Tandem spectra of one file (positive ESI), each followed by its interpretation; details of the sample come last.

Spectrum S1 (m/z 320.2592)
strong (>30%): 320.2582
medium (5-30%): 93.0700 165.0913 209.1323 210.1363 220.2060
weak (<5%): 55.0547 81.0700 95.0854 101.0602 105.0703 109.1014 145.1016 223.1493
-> Ion C20H34NO2+, likely [M+H]+ of C20H33NO2; structure open. Confidence 0.78. tR 297 s.
Peak assignments: 55.0547 C4H7+ | 81.0700 C6H9+ | 93.0700 C7H9+ | 95.0854 C7H11+ | 101.0602 C5H9O2+ | 105.0703 C8H9+ | 109.1014 C8H13+ | 145.1016 C11H13+ | 165.0913 C10H13O2+ | 220.2060 C15H26N+ | 320.2582 C20H34NO2+ (precursor)
Ranked candidates for C20H33NO2 [M+H]+: CC=C(C)C(=O)OC1CC2CCCC3CCCC(C)(C1CC)N32 (in silico) 15% | not listed 85%

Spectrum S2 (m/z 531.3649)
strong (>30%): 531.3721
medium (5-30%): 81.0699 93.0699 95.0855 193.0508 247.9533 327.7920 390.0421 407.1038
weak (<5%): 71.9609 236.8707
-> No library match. No confident formula. By mass alone: 95.0855 C7H11+, 93.0699 C7H9+, 81.0699 C6H9+. tR 298 s.

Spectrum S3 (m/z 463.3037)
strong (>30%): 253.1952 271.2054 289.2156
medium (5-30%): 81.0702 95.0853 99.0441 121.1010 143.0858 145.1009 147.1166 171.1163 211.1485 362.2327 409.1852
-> Ion C27H43O6+, likely [M+H]+ of C27H42O6; structure open. A better scan would help confirm this. Confidence 0.81. tR 298 s.
Peak assignments: 81.0702 C6H9+ | 95.0853 C7H11+ | 99.0441 C5H7O2+ | 121.1010 C9H13+ | 143.0858 C11H11+ | 145.1009 C11H13+ | 147.1166 C11H15+ | 171.1163 C13H15+ | 211.1485 C16H19+ | 253.1952 C19H25+ | 271.2054 C19H27O+ | 289.2156 C19H29O2+

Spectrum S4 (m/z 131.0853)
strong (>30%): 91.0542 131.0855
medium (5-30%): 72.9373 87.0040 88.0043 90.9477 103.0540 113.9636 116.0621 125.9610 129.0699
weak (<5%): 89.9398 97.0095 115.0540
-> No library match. No confident formula. Losses from the precursor: C2H4 to 103.0540. By mass alone: 129.0699 C10H9+, 115.0540 C9H7+, 103.0540 C8H7+, 91.0542 C7H7+. tR 298 s.

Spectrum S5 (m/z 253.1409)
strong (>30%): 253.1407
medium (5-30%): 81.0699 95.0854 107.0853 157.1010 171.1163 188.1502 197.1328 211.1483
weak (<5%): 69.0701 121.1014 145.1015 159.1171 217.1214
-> Best ion formula, uncertain: C12H22NaO4+. A better scan would help confirm this. Confidence 0.86. tR 299 s.
Peak assignments: 69.0701 C5H9+ | 81.0699 C6H9+ | 95.0854 C7H11+ | 107.0853 C8H11+ | 121.1014 C9H13+ | 145.1015 C11H13+ | 157.1010 C12H13+ (loss of H9NaO4) | 159.1171 C12H15+ (loss of H7NaO4) | 253.1407 C12H22NaO4+ (precursor)

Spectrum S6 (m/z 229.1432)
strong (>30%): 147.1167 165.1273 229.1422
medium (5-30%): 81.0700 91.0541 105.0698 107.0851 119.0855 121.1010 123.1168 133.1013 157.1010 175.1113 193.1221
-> Probably FA 12:2;O2, C12H20O4, as [M+H]+. Confidence 0.77. tR 300 s.
Peak assignments: 81.0700 C6H9+ | 91.0541 C7H7+ | 105.0698 C8H9+ | 107.0851 C8H11+ | 119.0855 C9H11+ | 121.1010 C9H13+ | 123.1168 C9H15+ | 133.1013 C10H13+ (loss of C2H8O4) | 147.1167 C11H15+ (loss of CH6O4) | 157.1010 C12H13+ (loss of H8O4) | 165.1273 C11H17O+ (loss of CH2O2 + H2O) | 175.1113 C12H15O+ (loss of 3 H2O) | 193.1221 C12H17O2+ (loss of 2 H2O) | 229.1422 C12H21O4+ (precursor)

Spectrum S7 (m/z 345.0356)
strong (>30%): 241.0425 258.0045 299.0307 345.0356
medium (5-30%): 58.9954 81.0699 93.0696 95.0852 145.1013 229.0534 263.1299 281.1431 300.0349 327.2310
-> Ion C16H13N2O3S2+, likely [M+H]+ of C16H12N2O3S2; structure open. Confidence 0.89. tR 300 s.
Peak assignments: 58.9954 C2H3S+ | 241.0425 C13H9N2OS+ | 258.0045 C13H8NOS2+ (loss of C3H5NO2) | 299.0307 C15H11N2OS2+ (loss of CH2O2) | 345.0356 C16H13N2O3S2+ (precursor)
Ranked candidates for C16H12N2O3S2 [M+H]+: O=C(O)C1CSC(C2=NC3=CC(C=c4cc(O)ccc4=C3)S2)=N1 8% | COc1ccc2c(ccc3nc(C4=NC(C(=O)O)CS4)sc32)c1 (in silico) 5% | not listed 87%

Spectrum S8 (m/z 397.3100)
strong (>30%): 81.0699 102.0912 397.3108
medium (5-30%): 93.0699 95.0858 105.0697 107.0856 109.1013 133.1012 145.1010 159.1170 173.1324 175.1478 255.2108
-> Ion formula C27H41O2+; adduct and structure open. Class: Steroids and steroid derivatives. Confidence 1.00. tR 300 s.
Peak assignments: 81.0699 C6H9+ | 93.0699 C7H9+ | 95.0858 C7H11+ | 105.0697 C8H9+ | 107.0856 C8H11+ | 109.1013 C8H13+ | 133.1012 C10H13+ | 145.1010 C11H13+ | 159.1170 C12H15+ | 173.1324 C13H17+ | 175.1478 C13H19+ | 255.2108 C19H27+ | 397.3108 C27H41O2+ (precursor)
Ranked candidates: 3beta,7alpha-Dihydroxy-5-cholestenoate, CC(CCCC(C)C1CCC2C3C(O)C=C4CC(O)CCC4(C)C3CCC12C)C(=O)O as [M+H-2H2O]+ 22% | CC(CCCC(C)C1CCC2C3C=CC4=CC(O)CCC4(C)C3CCC12C)C(=O)O as [M+H-H2O]+ 4% | 3beta,4beta-dihydroxycholest-5-en-26-oate, CC(CCCC(C)C1CCC2C3CC=C4C(O)C(O)CCC4(C)C3CCC12C)C(=O)O as [M+H-2H2O]+ 4% | not listed 70%

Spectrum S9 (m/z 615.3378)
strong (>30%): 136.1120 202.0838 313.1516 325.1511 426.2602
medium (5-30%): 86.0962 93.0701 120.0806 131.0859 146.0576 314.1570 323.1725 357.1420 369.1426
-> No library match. No confident formula. By mass alone: 136.1120 C9H14N+, 131.0859 C10H11+, 120.0806 C8H10N+, 93.0701 C7H9+, 86.0962 C5H12N+. tR 301 s.

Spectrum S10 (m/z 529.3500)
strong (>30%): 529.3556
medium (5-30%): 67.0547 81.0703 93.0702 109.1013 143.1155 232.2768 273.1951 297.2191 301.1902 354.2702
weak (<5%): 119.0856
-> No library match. No confident formula. By mass alone: 119.0856 C9H11+, 109.1013 C8H13+, 93.0702 C7H9+, 81.0703 C6H9+, 67.0547 C5H7+. tR 303 s.

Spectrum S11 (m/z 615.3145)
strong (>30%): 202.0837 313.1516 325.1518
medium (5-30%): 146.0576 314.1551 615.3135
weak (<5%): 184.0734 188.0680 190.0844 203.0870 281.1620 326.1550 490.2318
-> Likely Urobilinogen, CCC1=C(C)C(Cc2[nH]c(Cc3[nH]c(CC4NC(=O)C(C)=C4CC)c(C)c3CCC(=O)O)c(CCC(=O)O)c2C)NC1=O (C33H44N4O6, [M+Na]+). Class: Tetrapyrroles and derivatives. Confidence 0.74. tR 305 s.
Peak assignments: 146.0576 C7H9NNaO+ | 202.0837 C10H13NNaO2+ | 615.3135 C33H44N4NaO6+ (precursor)
Ranked candidates for C33H44N4O6 [M+Na]+: Urobilinogen, CCC1=C(C)C(Cc2[nH]c(Cc3[nH]c(CC4NC(=O)C(C)=C4CC)c(C)c3CCC(=O)O)c(CCC(=O)O)c2C)NC1=O 74% | CCC1=C(C)C(Cc2[nH]c(Cc3[nH]c(CC4NC(=O)C(CC)=C4C)c(C)c3CCC(=O)O)c(CCC(=O)O)c2C)NC1=O 8% | not listed 18%

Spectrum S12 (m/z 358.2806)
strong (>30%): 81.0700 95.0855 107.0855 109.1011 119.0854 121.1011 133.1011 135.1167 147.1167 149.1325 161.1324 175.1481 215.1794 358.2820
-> Best ion formula, uncertain: C24H37O2+. The selected precursor is its M+1 isotope peak. Confidence 0.78. tR 306 s.

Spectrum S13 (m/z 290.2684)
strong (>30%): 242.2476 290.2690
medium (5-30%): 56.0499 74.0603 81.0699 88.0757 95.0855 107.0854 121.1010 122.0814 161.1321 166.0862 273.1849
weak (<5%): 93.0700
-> Best ion formula, uncertain: C16H36NO3+. Confidence 0.72. tR 307 s.
Peak assignments: 56.0499 C3H6N+ | 74.0603 C3H8NO+ | 81.0699 C6H9+ | 88.0757 C4H10NO+ | 93.0700 C7H9+ | 95.0855 C7H11+ | 107.0854 C8H11+ | 121.1010 C9H13+ | 122.0814 C4H12NO3+ | 242.2476 C15H32NO+ (loss of CH4O2) | 290.2690 C16H36NO3+ (precursor)
Ranked candidates for C16H32O3 [M+NH4]+: 16-hydroxypalmitic acid, O=C(O)CCCCCCCCCCCCCCCO 20% | hydroxyhexadecanoate, CCCCCCCCCCCCCCC(O)C(=O)O 3% | not listed 77%

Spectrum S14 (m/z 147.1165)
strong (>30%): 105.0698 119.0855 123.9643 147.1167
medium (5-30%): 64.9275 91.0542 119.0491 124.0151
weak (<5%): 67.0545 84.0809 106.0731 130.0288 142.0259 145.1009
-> Best ion formula, uncertain: C11H15+. Confidence 0.89. tR 309 s.
Peak assignments: 91.0542 C7H7+ (loss of C4H8) | 105.0698 C8H9+ (loss of C3H6) | 119.0855 C9H11+ (loss of C2H4) | 147.1167 C11H15+ (precursor)

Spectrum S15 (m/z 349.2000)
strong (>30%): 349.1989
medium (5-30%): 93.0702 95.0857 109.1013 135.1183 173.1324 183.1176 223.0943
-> Best ion formula, uncertain: C20H29O5+. Confidence 0.63. tR 310 s.
Peak assignments: 93.0702 C7H9+ | 95.0857 C7H11+ | 109.1013 C8H13+ | 173.1324 C13H17+ | 183.1176 C14H15+ | 349.1989 C20H29O5+ (precursor)
Ranked candidates for C20H28O5 [M+H]+: C=CCCC(C)(O)C(CCC1(C)OC1CO)OC(=O)c1ccccc1 12% | not listed 88%

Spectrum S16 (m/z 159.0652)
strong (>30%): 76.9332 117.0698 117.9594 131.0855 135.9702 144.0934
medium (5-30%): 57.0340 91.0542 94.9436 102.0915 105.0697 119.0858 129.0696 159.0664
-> Likely inorganic or metal-containing ion. A better scan would help confirm this. Confidence 0.78. tR 313 s.

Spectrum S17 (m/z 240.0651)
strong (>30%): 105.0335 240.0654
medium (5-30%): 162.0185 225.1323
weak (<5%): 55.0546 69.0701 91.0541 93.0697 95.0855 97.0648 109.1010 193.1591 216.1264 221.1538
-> Ion C14H10NO3+, likely [M+H]+ of C14H9NO3; structure open. A better scan would help confirm this. Confidence 0.84. tR 314 s.
Peak assignments: 105.0335 C7H5O+ | 240.0654 C14H10NO3+ (precursor)
Ranked candidates: 6-Benzoyl-2(3H)-benzoxazolone, O=C(c1ccccc1)c1ccc2nc(O)oc2c1 as [M+H]+ 30% | Benzoylpas, O=C(Nc1ccc(C(=O)O)c(O)c1)c1ccccc1 as [M+H-H2O]+ 22% | (2-cyanatophenyl) benzoate, N#COc1ccccc1OC(=O)c1ccccc1 as [M+H]+ 3% | not listed 45%

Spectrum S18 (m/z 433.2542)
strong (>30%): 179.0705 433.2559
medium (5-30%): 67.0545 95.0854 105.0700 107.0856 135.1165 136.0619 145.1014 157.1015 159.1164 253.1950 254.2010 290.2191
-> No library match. No confident formula. By mass alone: 159.1164 C12H15+, 157.1015 C12H13+, 145.1014 C11H13+, 136.0619 C5H6N5+, 135.1165 C10H15+, 107.0856 C8H11+, 105.0700 C8H9+, 95.0854 C7H11+, 67.0545 C5H7+. tR 314 s.

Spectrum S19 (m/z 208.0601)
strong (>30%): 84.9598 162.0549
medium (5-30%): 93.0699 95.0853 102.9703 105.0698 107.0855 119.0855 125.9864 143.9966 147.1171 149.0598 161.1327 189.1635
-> Ion C10H10NO4+, likely [M+H]+ of C10H9NO4; structure open. Much of the strong signal is not assigned to this ion. tR 314 s.

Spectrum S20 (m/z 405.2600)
strong (>30%): 405.2661
medium (5-30%): 81.0701 93.0704 95.0857 107.0859 109.1014 119.0857 121.1011 133.1015 145.1011 149.0963 159.1176 175.1121 351.2326
-> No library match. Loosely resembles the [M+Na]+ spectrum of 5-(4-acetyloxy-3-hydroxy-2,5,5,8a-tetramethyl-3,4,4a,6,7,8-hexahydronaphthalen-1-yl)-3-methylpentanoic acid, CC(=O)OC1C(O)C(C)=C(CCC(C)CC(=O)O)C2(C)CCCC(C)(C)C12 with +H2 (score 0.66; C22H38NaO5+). No confident formula. By mass alone: 149.0963 C10H13O+, 145.1011 C11H13+, 133.1015 C10H13+, 121.1011 C9H13+, 119.0857 C9H11+, 109.1014 C8H13+, 107.0859 C8H11+, 95.0857 C7H11+, 93.0704 C7H9+, 81.0701 C6H9+. tR 315 s.

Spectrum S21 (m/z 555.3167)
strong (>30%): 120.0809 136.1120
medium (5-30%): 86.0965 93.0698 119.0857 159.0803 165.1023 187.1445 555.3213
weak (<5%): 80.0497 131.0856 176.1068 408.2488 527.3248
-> Best ion formula, uncertain: C30H43N4O6+. Confidence 0.59. tR 315 s.
Peak assignments: 86.0965 C5H12N+ | 93.0698 C7H9+ | 119.0857 C9H11+ | 120.0809 C8H10N+ | 136.1120 C9H14N+ | 159.0803 C11H11O+ | 165.1023 C9H13N2O+ | 187.1445 C9H19N2O2+ | 555.3213 C30H43N4O6+ (precursor)

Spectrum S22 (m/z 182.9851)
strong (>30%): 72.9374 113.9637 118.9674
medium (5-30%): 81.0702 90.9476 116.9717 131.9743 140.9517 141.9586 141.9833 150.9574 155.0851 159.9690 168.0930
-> Likely inorganic or metal-containing ion. Confidence 0.80. tR 316 s.

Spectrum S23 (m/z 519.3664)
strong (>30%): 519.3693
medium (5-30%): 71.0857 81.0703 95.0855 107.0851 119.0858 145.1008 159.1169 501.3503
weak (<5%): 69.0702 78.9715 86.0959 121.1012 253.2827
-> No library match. No confident formula. By mass alone: 159.1169 C12H15+, 145.1008 C11H13+, 121.1012 C9H13+, 119.0858 C9H11+, 107.0851 C8H11+, 95.0855 C7H11+, 86.0959 C5H12N+, 81.0703 C6H9+, 71.0857 C5H11+, 69.0702 C5H9+. tR 316 s.

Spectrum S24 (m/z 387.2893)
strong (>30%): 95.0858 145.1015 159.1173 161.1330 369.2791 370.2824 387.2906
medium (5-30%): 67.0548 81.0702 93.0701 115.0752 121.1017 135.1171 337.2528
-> [M+H-2H2O]+ of C25H42O5; probably COC(=O)CCC(C)C1CCC2C3C(O)C(O)C4CC(O)CCC4(C)C3CCC12C or a near isomer. Class: Steroids and steroid derivatives. Confidence 0.81. tR 317 s.
Peak assignments: 67.0548 C5H7+ | 81.0702 C6H9+ | 93.0701 C7H9+ | 95.0858 C7H11+ | 115.0752 C6H11O2+ | 121.1017 C9H13+ | 135.1171 C10H15+ | 145.1015 C11H13+ | 159.1173 C12H15+ | 161.1330 C12H17+ | 337.2528 C24H33O+ (loss of CH6O2) | 369.2791 C25H37O2+ (loss of H2O) | 387.2906 C25H39O3+ (precursor)
Ranked candidates: COC(=O)CCC(C)C1CCC2C3C(O)C(O)C4CC(O)CCC4(C)C3CCC12C as [M+H-2H2O]+ 22% | COC(=O)CCC(C)C1CCC2C3C(O)CC4(O)CC(O)CCC4(C)C3CCC12C as [M+H-2H2O]+ 8% | COC(=O)CCC(C)C1CCC2C3CC(=O)C4CC(O)CCC4(C)C3CCC12C as [M+H-H2O]+ 4% | not listed 66%

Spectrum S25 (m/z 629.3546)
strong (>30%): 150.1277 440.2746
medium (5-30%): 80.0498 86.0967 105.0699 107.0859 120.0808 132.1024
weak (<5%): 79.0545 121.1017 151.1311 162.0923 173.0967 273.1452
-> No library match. No confident formula. By mass alone: 150.1277 C10H16N+, 132.1024 C6H14NO2+, 120.0808 C8H10N+, 107.0859 C8H11+, 105.0699 C8H9+, 86.0967 C5H12N+, 80.0498 C5H6N+. tR 318 s.

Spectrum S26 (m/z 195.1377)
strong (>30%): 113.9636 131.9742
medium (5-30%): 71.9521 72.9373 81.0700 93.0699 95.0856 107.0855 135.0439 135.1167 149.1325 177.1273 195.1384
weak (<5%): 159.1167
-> Ion C12H19O2+, likely [M+H]+ of C12H18O2; structure open. Much of the strong signal is not assigned to this ion. tR 320 s.

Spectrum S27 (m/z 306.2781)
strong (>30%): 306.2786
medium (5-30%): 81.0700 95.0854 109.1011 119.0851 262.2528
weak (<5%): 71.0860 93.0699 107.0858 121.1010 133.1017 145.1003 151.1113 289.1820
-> Best ion formula, uncertain: C20H36NO+. Confidence 0.86. tR 321 s.
Peak assignments: 71.0860 C5H11+ | 81.0700 C6H9+ | 93.0699 C7H9+ | 95.0854 C7H11+ | 107.0858 C8H11+ | 109.1011 C8H13+ | 119.0851 C9H11+ | 121.1010 C9H13+ | 133.1017 C10H13+ | 145.1003 C11H13+ | 151.1113 C10H15O+ | 262.2528 C18H32N+ (loss of C2H4O) | 306.2786 C20H36NO+ (precursor)

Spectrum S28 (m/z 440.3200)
strong (>30%): 81.0700 95.0854 107.0854 109.1011 119.0855 121.1009 145.1011 147.1168 159.1168 161.1325 173.1326 175.1482 187.1484 201.1638
-> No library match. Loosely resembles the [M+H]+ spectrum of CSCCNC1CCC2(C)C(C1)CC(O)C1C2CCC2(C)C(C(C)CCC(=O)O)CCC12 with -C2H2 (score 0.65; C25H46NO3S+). Tentative formulas, best first: C21H46NO8+ 0.47; C25H46NO3S+ 0.38. By mass alone: 173.1326 C13H17+, 161.1325 C12H17+, 159.1168 C12H15+, 147.1168 C11H15+, 145.1011 C11H13+, 121.1009 C9H13+, 119.0855 C9H11+, 109.1011 C8H13+, 107.0854 C8H11+, 95.0854 C7H11+, 81.0700 C6H9+. tR 323 s.

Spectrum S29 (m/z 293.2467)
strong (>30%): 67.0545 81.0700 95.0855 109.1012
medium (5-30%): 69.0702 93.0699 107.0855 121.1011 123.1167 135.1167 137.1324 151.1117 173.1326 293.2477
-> Tentatively the lipid FA 18:3 methyl ester (C19H32O2, [M+H]+). Confidence 0.84. tR 324 s.
Peak assignments: 67.0545 C5H7+ | 69.0702 C5H9+ | 81.0700 C6H9+ | 93.0699 C7H9+ | 95.0855 C7H11+ | 107.0855 C8H11+ | 109.1012 C8H13+ | 121.1011 C9H13+ | 123.1167 C9H15+ | 135.1167 C10H15+ | 137.1324 C10H17+ | 151.1117 C10H15O+ | 293.2477 C19H33O2+ (precursor)

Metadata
Organism: Mus musculus
Acquired on: Q Exactive
Preparation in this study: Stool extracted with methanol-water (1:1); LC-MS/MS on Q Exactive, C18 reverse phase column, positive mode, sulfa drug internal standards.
Material: stool
Treatment: MV
Sleep: sleep deprivation
Method: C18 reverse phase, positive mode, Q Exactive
Latitude and longitude as deposited: 42.06 N, 87.67 W
Time: post stress
Extract: methanol-water (1:1)
Strain: C57BL/6N
Title: ONR Primary - Stool
